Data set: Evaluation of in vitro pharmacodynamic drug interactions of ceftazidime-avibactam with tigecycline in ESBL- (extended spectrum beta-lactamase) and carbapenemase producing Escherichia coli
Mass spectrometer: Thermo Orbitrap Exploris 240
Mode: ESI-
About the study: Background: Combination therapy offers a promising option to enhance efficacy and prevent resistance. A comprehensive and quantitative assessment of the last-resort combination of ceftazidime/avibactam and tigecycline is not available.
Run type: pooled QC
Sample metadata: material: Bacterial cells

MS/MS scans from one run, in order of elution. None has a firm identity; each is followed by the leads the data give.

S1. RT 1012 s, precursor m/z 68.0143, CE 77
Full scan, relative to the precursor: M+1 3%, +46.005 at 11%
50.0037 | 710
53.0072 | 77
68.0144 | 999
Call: Ion C3H2NO-, likely [M-H]- of C3H3NO; structure open. A better scan would help confirm this. Estimated probability 0.85.
Assigned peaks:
  50.0037 = C3N- (H2O lost)
  68.0144 = precursor

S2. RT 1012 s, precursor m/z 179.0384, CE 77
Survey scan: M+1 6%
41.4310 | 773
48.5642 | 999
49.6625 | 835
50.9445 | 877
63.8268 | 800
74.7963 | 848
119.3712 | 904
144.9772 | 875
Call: Best ion formula, uncertain: C6H11O4S-. A better scan would help confirm this. Some main peaks are unassigned, so the spectrum may be mixed.

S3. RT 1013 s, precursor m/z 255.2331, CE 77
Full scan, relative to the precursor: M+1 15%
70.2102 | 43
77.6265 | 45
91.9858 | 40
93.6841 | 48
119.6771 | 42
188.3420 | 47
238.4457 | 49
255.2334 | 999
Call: Best ion formula, uncertain: C16H31O2-. A better scan would help confirm this.
